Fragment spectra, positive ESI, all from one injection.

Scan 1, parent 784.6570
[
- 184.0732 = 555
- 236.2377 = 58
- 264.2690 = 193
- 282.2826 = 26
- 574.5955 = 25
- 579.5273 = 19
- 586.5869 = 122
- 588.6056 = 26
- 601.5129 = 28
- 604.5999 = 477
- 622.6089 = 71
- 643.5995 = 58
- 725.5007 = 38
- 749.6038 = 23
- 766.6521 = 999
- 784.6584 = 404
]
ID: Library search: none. No formula scored well. Mass differences fit H2O to 766.6521, C6H12O6 to 604.5999. Retention 8.0 min.

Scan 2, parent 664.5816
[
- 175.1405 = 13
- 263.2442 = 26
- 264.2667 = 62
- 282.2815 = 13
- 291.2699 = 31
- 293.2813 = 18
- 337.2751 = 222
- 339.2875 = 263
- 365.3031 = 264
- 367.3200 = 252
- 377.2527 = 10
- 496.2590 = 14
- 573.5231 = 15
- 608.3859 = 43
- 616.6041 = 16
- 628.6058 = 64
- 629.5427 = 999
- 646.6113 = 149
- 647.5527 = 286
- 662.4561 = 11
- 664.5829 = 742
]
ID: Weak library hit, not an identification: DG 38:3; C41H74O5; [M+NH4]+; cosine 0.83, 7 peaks. Ranked ion formulas (unconfirmed): C39H79NNaO5+ (score 0.27, explains 76%). Retention 8.2 min.

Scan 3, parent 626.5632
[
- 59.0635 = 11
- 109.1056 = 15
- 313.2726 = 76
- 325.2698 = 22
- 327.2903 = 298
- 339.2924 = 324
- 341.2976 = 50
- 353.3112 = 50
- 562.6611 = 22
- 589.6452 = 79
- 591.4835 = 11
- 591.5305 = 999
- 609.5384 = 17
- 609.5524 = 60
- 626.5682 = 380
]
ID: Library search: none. Ranked ion formulas (unconfirmed): C40H72N3O2+ (score 0.45, explains 72%). Mass differences fit H2O + NH3 to 591.5305. Retention 8.3 min.

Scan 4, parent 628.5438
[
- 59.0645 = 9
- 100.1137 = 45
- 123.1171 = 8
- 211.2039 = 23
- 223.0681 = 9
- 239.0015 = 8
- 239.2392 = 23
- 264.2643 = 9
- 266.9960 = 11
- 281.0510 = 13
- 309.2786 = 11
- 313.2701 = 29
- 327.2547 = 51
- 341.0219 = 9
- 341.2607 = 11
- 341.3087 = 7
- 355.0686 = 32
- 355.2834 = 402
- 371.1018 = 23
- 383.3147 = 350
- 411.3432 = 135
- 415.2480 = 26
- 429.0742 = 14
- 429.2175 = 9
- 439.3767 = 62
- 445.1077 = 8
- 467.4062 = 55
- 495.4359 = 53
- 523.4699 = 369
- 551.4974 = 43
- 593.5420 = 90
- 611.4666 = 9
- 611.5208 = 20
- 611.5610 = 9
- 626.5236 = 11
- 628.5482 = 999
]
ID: Tentative composition C37H74NO6+. This scan alone may not settle the call. Confidence 0.81. Retention 8.4 min.
Peaks:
- 239.2392: C16H31O+
- 327.2547: C19H35O4+
- 355.2834: C21H39O4+
- 383.3147: C23H43O4+
- 439.3767: C27H51O4+
- 628.5482: precursor

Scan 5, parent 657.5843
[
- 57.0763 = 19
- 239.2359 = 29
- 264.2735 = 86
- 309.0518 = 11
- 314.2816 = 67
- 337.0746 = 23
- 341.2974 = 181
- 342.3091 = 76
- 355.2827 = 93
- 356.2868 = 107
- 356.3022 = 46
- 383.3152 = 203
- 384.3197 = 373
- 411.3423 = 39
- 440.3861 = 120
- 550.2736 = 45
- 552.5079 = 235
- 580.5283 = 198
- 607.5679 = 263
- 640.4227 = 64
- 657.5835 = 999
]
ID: Ion formula C39H78NO6+; adduct and structure open. What was isolated is the M+1 isotope of that ion. Retention 8.9 min.

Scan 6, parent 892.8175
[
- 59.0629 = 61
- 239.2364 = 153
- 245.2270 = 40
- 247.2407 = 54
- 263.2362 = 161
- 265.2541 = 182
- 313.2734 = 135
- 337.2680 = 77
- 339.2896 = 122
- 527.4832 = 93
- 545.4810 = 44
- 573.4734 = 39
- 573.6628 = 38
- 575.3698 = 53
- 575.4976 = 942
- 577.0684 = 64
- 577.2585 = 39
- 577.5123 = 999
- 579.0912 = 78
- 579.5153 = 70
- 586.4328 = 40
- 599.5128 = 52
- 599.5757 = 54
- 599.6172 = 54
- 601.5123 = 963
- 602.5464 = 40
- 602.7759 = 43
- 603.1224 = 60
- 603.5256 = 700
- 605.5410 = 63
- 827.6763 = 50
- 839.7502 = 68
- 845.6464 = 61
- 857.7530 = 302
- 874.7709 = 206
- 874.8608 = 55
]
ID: Tentative composition C56H108NO6+. What was isolated is the M+2 isotope of that ion. Confidence 0.58. Retention 10.4 min.

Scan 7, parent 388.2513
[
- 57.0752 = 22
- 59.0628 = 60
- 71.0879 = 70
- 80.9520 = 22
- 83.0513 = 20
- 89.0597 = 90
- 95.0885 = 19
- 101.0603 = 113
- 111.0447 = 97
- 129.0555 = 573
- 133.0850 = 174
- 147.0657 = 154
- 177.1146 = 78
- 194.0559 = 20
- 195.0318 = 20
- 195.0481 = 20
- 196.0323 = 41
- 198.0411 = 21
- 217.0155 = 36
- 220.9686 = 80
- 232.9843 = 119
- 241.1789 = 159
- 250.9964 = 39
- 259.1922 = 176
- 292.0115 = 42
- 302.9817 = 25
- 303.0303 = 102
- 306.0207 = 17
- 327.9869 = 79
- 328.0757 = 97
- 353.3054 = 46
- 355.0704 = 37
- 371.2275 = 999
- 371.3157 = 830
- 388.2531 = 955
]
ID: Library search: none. No formula scored well. Mass differences fit NH3 to 371.2275. By mass alone: 89.0597 C4H9O2+. Retention 15.1 min.

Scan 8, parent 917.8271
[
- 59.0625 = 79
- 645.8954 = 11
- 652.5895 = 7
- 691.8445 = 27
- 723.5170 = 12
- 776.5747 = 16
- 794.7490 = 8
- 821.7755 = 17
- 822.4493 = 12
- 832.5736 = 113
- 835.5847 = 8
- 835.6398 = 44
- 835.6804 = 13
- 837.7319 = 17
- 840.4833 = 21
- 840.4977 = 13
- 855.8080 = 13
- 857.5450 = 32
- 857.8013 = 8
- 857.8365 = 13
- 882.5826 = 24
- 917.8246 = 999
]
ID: Tentative composition C57H109N2O6+. This ion alone may not settle the call. Retention 15.9 min.

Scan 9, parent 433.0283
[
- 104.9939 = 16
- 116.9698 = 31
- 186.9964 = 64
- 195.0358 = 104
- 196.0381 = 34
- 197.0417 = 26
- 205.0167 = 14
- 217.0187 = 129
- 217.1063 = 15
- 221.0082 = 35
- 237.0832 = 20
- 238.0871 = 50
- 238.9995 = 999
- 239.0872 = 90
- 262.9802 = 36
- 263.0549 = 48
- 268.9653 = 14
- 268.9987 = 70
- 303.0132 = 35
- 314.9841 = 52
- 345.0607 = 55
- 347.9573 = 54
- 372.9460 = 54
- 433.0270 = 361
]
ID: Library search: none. Ranked ion formulas (unconfirmed): C11H16N4NaO9P2+ (score 0.09, explains 97%). Retention 16.2 min.

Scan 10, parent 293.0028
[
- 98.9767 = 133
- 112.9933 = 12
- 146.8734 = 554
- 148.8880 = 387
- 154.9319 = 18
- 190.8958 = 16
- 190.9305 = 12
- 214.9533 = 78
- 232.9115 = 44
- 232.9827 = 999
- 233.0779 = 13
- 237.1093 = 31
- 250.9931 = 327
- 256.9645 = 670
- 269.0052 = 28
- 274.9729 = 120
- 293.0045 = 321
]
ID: Likely inorganic or metal-containing ion. Confidence 0.80. Retention 19.0 min.

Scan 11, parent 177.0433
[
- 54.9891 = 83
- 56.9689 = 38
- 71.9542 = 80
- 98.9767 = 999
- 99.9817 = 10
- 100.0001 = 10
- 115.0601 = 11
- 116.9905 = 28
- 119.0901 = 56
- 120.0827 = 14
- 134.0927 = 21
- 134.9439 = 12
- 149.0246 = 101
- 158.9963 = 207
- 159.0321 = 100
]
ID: Likely metal adduct ion. Confidence 0.84. Retention 19.8 min.

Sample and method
Source: Homo sapiens
Material: fasted plasma
Clinical group: healthy control
Method: positive mode QTOF
Study: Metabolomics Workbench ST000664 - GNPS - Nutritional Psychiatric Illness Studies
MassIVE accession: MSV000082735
